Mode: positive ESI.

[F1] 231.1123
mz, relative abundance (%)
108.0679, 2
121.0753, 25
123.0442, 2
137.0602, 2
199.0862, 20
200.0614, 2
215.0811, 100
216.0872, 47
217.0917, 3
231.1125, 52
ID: Ion C13H15N2O2+, likely [M+H]+ of C13H14N2O2; structure open. (p = 0.86). Retention 242 s.
Peaks: 231.1125 = precursor; 215.0811 = C12H11N2O2+; 199.0862 = C12H11N2O+; 121.0753 = C7H9N2+
Chance of each structure for C13H14N2O2 [M+H]+: 2-methoxy-4-[(E)-2-(5-methyl-1H-pyrazol-3-yl)ethenyl]phenol, COc1cc(C=Cc2cc(C)[nH]n2)ccc1O (0.08); 3-methoxy-4-[(E)-2-(5-methyl-1H-pyrazol-3-yl)ethenyl]phenol, COc1cc(O)ccc1C=Cc1cc(C)[nH]n1 (0.05); 2-methoxy-5-[2-(5-methyl-1H-pyrazol-3-yl)ethenyl]phenol, COc1ccc(C=Cc2cc(C)[nH]n2)cc1O (0.04); other (0.83)

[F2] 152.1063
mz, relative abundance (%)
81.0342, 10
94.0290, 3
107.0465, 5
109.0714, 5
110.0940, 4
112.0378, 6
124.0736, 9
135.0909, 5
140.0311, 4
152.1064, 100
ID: Ion C9H14NO+, likely [M+H]+ of C9H13NO; structure open. Retention 88 s.

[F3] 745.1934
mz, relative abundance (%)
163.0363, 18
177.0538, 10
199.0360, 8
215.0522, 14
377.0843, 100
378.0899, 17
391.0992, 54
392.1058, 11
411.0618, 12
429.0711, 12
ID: Ion C33H38NaO18+, likely [M+Na]+ of C33H38O18; structure open. (p = 0.88). Retention 137 s.
Peaks: 429.0711 = C10H21O18+; 411.0618 = C10H19O17+; 215.0522 = C7H12NaO6+; 199.0360 = C10H8NaO3+; 177.0538 = C10H9O3+; 163.0363 = C7H8NaO3+

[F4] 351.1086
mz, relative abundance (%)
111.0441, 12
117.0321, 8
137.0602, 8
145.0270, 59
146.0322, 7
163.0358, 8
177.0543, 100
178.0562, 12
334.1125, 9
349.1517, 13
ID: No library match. No confident formula. Low-mass fragments fit 137.0602 C8H9O2+. Retention 219 s.

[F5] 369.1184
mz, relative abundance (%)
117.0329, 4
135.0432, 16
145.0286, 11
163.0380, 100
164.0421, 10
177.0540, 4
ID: Ion C17H21O9+, likely [M+H]+ of C17H20O9; structure open. (p = 0.98). Retention 178 s.
Peaks: 163.0380 = C9H7O3+; 145.0286 = C9H5O2+; 135.0432 = C8H7O2+; 117.0329 = C8H5O+
Chance of each structure for C17H20O9 [M+H]+: Methyl chlorogenate, COC(=O)C1(O)CC(O)C(O)C(OC(=O)C=Cc2ccc(O)c(O)c2)C1 (0.30); Methyl-4-O-caffeoylquinate, COC(=O)C1(O)CC(O)C(OC(=O)C=Cc2ccc(O)c(O)c2)C(O)C1 (0.11); 3-O-caffeoyl-1-methylquinic acid, COC1(C(=O)O)CC(O)C(O)C(OC(=O)C=Cc2ccc(O)c(O)c2)C1 (0.07); COC1(C(=O)O)CC(O)C(OC(=O)C=Cc2ccc(O)c(O)c2)C(O)C1 (0.03); COC1(C(=O)O)CCC(OC(=O)C=Cc2ccc(O)c(O)c2)C(O)C1O (0.03); other (0.46)

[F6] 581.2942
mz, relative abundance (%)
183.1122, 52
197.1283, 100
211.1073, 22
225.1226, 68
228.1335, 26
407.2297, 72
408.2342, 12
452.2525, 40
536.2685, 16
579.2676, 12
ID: Tentative composition C26H41N6O9+. (p = 0.69). Retention 249 s.
Peaks: 536.2685 = C25H38N5O8+; 228.1335 = C10H18N3O3+; 225.1226 = C11H17N2O3+; 211.1073 = C10H15N2O3+; 197.1283 = C10H17N2O2+; 183.1122 = C9H15N2O2+

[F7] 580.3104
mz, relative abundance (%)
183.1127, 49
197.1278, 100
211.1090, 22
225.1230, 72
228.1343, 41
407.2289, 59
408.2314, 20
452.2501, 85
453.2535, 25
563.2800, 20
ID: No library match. No confident formula. Precursor loses NH3 to 563.2800. Retention 244 s.

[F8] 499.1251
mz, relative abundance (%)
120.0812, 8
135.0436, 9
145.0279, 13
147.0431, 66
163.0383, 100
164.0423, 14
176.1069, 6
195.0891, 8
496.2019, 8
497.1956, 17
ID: Tentatively Isochlorogenic acid A, O=C(C=Cc1ccc(O)c(O)c1)OC1CC(O)(C(=O)O)CC(OC(=O)C=Cc2ccc(O)c(O)c2)C1O (C25H24O12, [M+H-H2O]+). This scan alone may not settle the call. (p = 0.52). Retention 247 s.
Peaks: 163.0383 = C9H7O3+; 147.0431 = C9H7O2+; 145.0279 = C9H5O2+; 135.0436 = C8H7O2+
Chance of each structure: Isochlorogenic acid A, O=C(C=Cc1ccc(O)c(O)c1)OC1CC(O)(C(=O)O)CC(OC(=O)C=Cc2ccc(O)c(O)c2)C1O as [M+H-H2O]+ (0.52); 3,4-di-O-caffeoylquinic acid, O=C(C=Cc1ccc(O)c(O)c1)OC1CC(O)(C(=O)O)CC(O)C1OC(=O)C=Cc1ccc(O)c(O)c1 as [M+H-H2O]+ (0.05); Cynarin, O=C(C=Cc1ccc(O)c(O)c1)OC1CC(OC(=O)C=Cc2ccc(O)c(O)c2)(C(=O)O)CC(O)C1O as [M+H-H2O]+ (0.04); 3,4-Dicaffeoyl-1,5-quinolactone, O=C(C=Cc1ccc(O)c(O)c1)OC1CC2(O)CC(OC2=O)C1OC(=O)C=Cc1ccc(O)c(O)c1 as [M+H]+ (0.03); other (0.36)

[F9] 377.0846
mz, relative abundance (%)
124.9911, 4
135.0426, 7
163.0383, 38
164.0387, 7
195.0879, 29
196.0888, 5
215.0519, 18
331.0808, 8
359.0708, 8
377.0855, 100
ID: Tentatively Chlorogenic Acid, O=C(C=Cc1ccc(O)c(O)c1)OC1CC(O)(C(=O)O)CC(O)C1O (C16H18O9, [M+Na]+). Class: Organooxygen compounds. (p = 0.70). Retention 118 s.
Peaks: 377.0855 = precursor; 359.0708 = C16H16NaO8+; 215.0519 = C7H12NaO6+; 163.0383 = C9H7O3+; 135.0426 = C8H7O2+
Chance of each structure for C16H18O9 [M+Na]+: Chlorogenic Acid, O=C(C=Cc1ccc(O)c(O)c1)OC1CC(O)(C(=O)O)CC(O)C1O (0.70); Cryptochlorogenic acid, O=C(C=Cc1ccc(O)c(O)c1)OC1C(O)CC(O)(C(=O)O)CC1O (0.11); other (0.19)

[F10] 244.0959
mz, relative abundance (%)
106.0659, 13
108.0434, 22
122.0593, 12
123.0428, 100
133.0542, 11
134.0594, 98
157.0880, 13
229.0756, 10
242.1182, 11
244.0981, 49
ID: Ion C14H14NO3+, likely [M+H]+ of C14H13NO3; structure open. (p = 0.78). Retention 171 s.
Peaks: 244.0981 = precursor; 157.0880 = C11H11N+•; 134.0594 = C8H8NO+; 123.0428 = C7H7O2+; 122.0593 = C7H8NO+; 108.0434 = C6H6NO+; 106.0659 = C7H8N+

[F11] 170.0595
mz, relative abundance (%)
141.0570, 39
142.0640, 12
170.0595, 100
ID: Tentative composition C11H8NO+. (p = 0.76). Retention 155 s.
Peaks: 170.0595 = precursor; 142.0640 = C10H8N+; 141.0570 = C10H7N+•

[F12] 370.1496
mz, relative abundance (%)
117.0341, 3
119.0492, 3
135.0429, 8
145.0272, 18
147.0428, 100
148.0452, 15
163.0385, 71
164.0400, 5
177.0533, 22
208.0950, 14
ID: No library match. No confident formula. Precursor loses C6H10O5 to 208.0950. Retention 117 s.

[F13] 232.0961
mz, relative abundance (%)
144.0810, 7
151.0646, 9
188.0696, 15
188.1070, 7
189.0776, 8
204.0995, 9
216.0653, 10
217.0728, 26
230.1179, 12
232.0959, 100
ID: Ion C13H14NO3+, likely [M+H]+ of C13H13NO3; structure open. (p = 0.82). Retention 87 s.
Peaks: 232.0959 = precursor; 217.0728 = C12H11NO3+•; 216.0653 = C12H10NO3+; 189.0776 = C11H11NO2+•; 188.1070 = C12H14NO+; 188.0696 = C11H10NO2+; 144.0810 = C10H10N+

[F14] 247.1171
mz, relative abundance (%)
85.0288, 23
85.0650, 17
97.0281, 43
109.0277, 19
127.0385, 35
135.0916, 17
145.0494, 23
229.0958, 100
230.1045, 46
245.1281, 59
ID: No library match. No confident formula. Precursor loses C6H10O5 to 85.0650. Low-mass fragments fit 85.0650 C5H9O+, 85.0288 C4H5O2+. Retention 278 s.

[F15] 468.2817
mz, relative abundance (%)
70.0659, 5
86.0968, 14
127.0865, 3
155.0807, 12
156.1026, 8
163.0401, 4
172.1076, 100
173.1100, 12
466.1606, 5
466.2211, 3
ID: Tentative composition C22H38N5O6+. (p = 0.67). Retention 270 s.
Peaks: 172.1076 = C7H14N3O2+; 155.0807 = C7H11N2O2+; 86.0968 = C5H12N+; 70.0659 = C4H8N+

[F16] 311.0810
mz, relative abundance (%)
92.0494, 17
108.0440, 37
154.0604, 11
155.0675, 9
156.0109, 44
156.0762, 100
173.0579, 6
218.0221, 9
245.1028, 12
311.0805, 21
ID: Likely Sulfadimethoxine, COc1cc(NS(=O)(=O)c2ccc(N)cc2)nc(OC)n1 (C12H14N4O4S, [M+H]+). (p = 0.79). Retention 261 s.
Peaks: 311.0805 = precursor; 245.1028 = C12H13N4O2+; 218.0221 = C6H8N3O4S+ (*S(=O)(=O)Nc1cc(OC)nc(OC)n1); 156.0762 = C6H10N3O2+ (*Nc1cc(OC)nc(OC)n1); 156.0109 = C6H6NO2S+ (*S(=O)(=O)c1ccc(N)cc1); 154.0604 = C6H8N3O2+ (*Nc1cc(OC)nc(OC)n1); 108.0440 = C6H6NO+; 92.0494 = C6H6N+ (*c1ccc(N)cc1)
Chance of each structure for C12H14N4O4S [M+H]+: Sulfadimethoxine, COc1cc(NS(=O)(=O)c2ccc(N)cc2)nc(OC)n1 (0.79); sulphamoprine, COc1cc(OC)nc(NS(=O)(=O)c2ccc(N)cc2)n1 (0.09); Sulfadoxine, COc1ncnc(NS(=O)(=O)c2ccc(N)cc2)c1OC (0.05); other (0.07)

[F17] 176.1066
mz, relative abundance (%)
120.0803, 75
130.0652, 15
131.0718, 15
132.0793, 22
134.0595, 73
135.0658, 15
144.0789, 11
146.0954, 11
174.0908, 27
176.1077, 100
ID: Ion C11H14NO+, likely [M+H]+ of C11H13NO; structure open. (p = 0.89). Retention 63 s.
Peaks: 176.1077 = precursor; 146.0954 = C10H12N+; 134.0595 = C8H8NO+; 132.0793 = C9H10N+; 131.0718 = C9H9N+•; 130.0652 = C9H8N+; 120.0803 = C8H10N+

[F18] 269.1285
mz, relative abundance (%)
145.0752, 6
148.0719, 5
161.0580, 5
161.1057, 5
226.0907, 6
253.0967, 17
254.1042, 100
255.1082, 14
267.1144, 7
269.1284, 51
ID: Ion C16H17N2O2+, likely [M+H]+ of C16H16N2O2; structure open. (p = 0.84). Retention 206 s.
Peaks: 269.1284 = precursor; 254.1042 = C15H14N2O2+•; 253.0967 = C15H13N2O2+; 161.1057 = C10H13N2+; 161.0580 = C10H9O2+; 145.0752 = C9H9N2+

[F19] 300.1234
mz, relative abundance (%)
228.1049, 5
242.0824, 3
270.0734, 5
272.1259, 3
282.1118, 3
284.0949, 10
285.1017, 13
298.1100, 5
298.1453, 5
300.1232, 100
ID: Composition C17H18NO4+; not identified further. Retention 180 s.

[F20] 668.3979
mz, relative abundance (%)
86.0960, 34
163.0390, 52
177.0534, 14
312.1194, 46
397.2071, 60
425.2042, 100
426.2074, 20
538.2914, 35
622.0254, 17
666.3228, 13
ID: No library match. No confident formula. Low-mass fragments fit 86.0960 C5H12N+. Retention 270 s.

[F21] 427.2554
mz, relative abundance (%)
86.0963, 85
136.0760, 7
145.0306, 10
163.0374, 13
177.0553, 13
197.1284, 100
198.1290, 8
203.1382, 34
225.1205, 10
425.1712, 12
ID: Ion C20H35N4O6+, likely [M+H]+ of C20H34N4O6; structure open. (p = 0.79). Retention 242 s.
Peaks: 203.1382 = C9H19N2O3+; 197.1284 = C10H17N2O2+; 177.0553 = C10H9O3+; 163.0374 = C9H7O3+; 136.0760 = C8H10NO+; 86.0963 = C5H12N+
Chance of each structure for C20H34N4O6 [M+H]+: CC(C)CC(NC(=O)C(CC(C)C)NC(=O)C1CCC(=O)N1)C(=O)NC(C)C(=O)O (in silico) (0.07); CCC(C)C(NC(=O)C1CCC(=O)N1)C(=O)NC(C(=O)NC(C)C(=O)O)C(C)CC (in silico) (0.05); CCC(C)C(NC(=O)C1CCC(=O)N1)C(=O)NC(CC(C)C)C(=O)NC(C)C(=O)O (in silico) (0.03); other (0.85)

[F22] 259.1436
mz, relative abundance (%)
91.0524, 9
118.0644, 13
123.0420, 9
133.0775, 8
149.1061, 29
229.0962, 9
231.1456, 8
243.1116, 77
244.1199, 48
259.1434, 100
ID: Ion C15H19N2O2+, likely [M+H]+ of C15H18N2O2; structure open. (p = 0.74). Retention 292 s.
Peaks: 259.1434 = precursor; 244.1199 = C14H16N2O2+•; 243.1116 = C14H15N2O2+; 229.0962 = C13H13N2O2+; 149.1061 = C9H13N2+; 118.0644 = C8H8N+

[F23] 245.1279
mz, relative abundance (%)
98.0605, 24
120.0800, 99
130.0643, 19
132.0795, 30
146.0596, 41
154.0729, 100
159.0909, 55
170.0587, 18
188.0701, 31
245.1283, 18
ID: Likely cyclo(L-Phe-D-Pro), O=C1NC(Cc2ccccc2)C(=O)N2CCCC12 or a close isomer (C14H16N2O2, [M+H]+). (p = 0.84). Retention 220 s.
Peaks: 245.1283 = precursor; 188.0701 = C11H10NO2+; 170.0587 = C11H8NO+; 159.0909 = C10H11N2+; 154.0729 = C7H10N2O2+•; 146.0596 = C9H8NO+; 132.0795 = C9H10N+; 130.0643 = C9H8N+; 120.0800 = C8H10N+; 98.0605 = C5H8NO+
Chance of each structure for C14H16N2O2 [M+H]+: cyclo(L-Phe-D-Pro), O=C1NC(Cc2ccccc2)C(=O)N2CCCC12 (0.84); 3-benzyl-6-propan-2-ylidenepiperazine-2,5-dione, CC(C)=C1NC(=O)C(Cc2ccccc2)NC1=O (0.03); other (0.13)

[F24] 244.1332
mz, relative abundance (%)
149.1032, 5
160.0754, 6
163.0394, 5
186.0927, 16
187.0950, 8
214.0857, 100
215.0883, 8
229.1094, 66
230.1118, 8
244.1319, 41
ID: Ion C15H18NO2+, likely [M+H]+ of C15H17NO2; structure open. (p = 0.89). Retention 96 s.
Peaks: 244.1319 = precursor; 229.1094 = C14H15NO2+•; 214.0857 = C13H12NO2+; 160.0754 = C10H10NO+
Chance of each structure for C15H17NO2 [M+H]+: 5,8-dimethoxy-1,2,3,4-tetrahydroacridine, COc1ccc(OC)c2nc3c(cc12)CCCC3 (0.13); other (0.87)

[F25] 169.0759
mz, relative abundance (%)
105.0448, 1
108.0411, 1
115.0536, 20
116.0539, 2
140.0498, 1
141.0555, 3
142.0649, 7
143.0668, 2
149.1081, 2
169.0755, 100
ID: Tentatively Norharman, c1ccc2c(c1)[nH]c1cnccc12 (C11H8N2, [M+H]+). Class: Indoles and derivatives. (p = 0.57). Retention 178 s.
Peaks: 169.0755 = precursor; 142.0649 = C10H8N+; 141.0555 = C10H7N+•; 140.0498 = C10H6N+; 115.0536 = C9H7+; 105.0448 = C6H5N2+
Chance of each structure for C11H8N2 [M+H]+: Norharman, c1ccc2c(c1)[nH]c1cnccc12 (0.57); 5-Carboline, c1ccc2c(c1)[nH]c1ccncc12 (0.05); other (0.38)

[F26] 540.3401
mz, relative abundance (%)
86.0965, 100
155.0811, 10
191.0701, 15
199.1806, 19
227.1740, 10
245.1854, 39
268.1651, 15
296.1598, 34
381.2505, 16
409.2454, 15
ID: Ion C26H46N5O7+, likely [M+H]+ of C26H45N5O7; structure open. (p = 0.90). Retention 282 s.
Peaks: 296.1598 = C14H22N3O4+; 268.1651 = C13H22N3O3+; 245.1854 = C12H25N2O3+; 227.1740 = C12H23N2O2+; 199.1806 = C11H23N2O+; 191.0701 = C11H11O3+; 155.0811 = C7H11N2O2+; 86.0965 = C5H12N+

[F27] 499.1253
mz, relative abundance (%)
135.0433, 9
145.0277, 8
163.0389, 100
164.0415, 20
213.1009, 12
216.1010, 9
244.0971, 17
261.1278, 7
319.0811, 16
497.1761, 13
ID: Tentative composition C25H23O11+. (p = 0.80). Retention 285 s.
Peaks: 319.0811 = C16H15O7+; 261.1278 = C19H17O+; 163.0389 = C9H7O3+; 145.0277 = C9H5O2+; 135.0433 = C8H7O2+

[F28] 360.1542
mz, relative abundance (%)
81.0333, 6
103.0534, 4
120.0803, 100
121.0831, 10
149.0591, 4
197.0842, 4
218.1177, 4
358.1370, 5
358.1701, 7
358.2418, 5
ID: Tentative composition C18H22N3O5+. (p = 0.53). Retention 288 s.
Peaks: 218.1177 = C13H16NO2+; 149.0591 = C9H9O2+; 120.0803 = C8H10N+; 103.0534 = C8H7+; 81.0333 = C5H5O+

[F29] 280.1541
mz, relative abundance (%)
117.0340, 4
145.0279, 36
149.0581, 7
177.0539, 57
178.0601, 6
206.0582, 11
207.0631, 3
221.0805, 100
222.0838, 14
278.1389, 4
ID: Likely Feruloylcholine, COc1cc(C=CC(=O)OCC[N+](C)(C)C)ccc1O (C15H22NO4, [M]+). (p = 0.77). Retention 172 s.
Peaks: 221.0805 = C12H13O4+ (*CCOC(=O)C=Cc1ccc(O)c(OC)c1); 177.0539 = C10H9O3+ feruloyl acylium; 149.0581 = C9H9O2+ (*C=Cc1ccc(O)c(OC)c1); 145.0279 = C9H5O2+; 117.0340 = C8H5O+
Chance of each structure for C15H22NO4 [M]+: Feruloylcholine, COc1cc(C=CC(=O)OCC[N+](C)(C)C)ccc1O (0.77); COc1ccc(C=CC(=O)OCC[N+](C)(C)C)cc1O (0.05); other (0.18)

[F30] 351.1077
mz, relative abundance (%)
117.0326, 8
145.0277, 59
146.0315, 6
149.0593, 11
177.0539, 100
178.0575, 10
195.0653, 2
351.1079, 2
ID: Composition C17H19O8+; not identified further. Class: Cinnamic acids and derivatives. (p = 1.00). Retention 235 s.
Peaks: 351.1079 = precursor; 177.0539 = C10H9O3+; 149.0593 = C9H9O2+; 145.0277 = C9H5O2+; 117.0326 = C8H5O+
Chance of each structure: 3-O-Feruloylquinic acid, COc1cc(C=CC(=O)OC2CC(O)(C(=O)O)CC(O)C2O)ccc1O as [M+H-H2O]+ (0.30); 3-Feruloyl-1,5-quinolactone, COc1cc(C=CC(=O)OC2CC3(O)CC(OC3=O)C2O)ccc1O as [M+H]+ (0.10); 4-Feruloyl-1,5-quinolactone, COc1cc(C=CC(=O)OC2C(O)CC3(O)CC2OC3=O)ccc1O as [M+H]+ (0.08); 4-Feruloylquinic acid, COc1cc(C=CC(=O)OC2C(O)CC(O)(C(=O)O)CC2O)ccc1O as [M+H-H2O]+ (0.07); COc1cc(C=CC(=O)OC2CC(C(=O)O)=CC(O)C2O)ccc1O as [M+H]+ (0.04); other (0.41)

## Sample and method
Source given for the study: food fermentation metagenome
MS platform: maXis
Preparation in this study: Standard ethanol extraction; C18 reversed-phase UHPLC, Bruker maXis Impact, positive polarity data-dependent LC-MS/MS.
Study design: Untargeted LC-MS/MS metabolomics of a plate of fermented food samples (pickles, yogurt, tempeh, miso, bread, chocolate, salami and others) from the Global FoodOmics project. Samples are ethanol extracts with no designed treatment comparison; foods differ by type.
Method: maXis Impact, C18 RP-UHPLC, positive mode LC-MS/MS
Extract: ethanol
Title: GFOP - Food - Plate4 fermented
MassIVE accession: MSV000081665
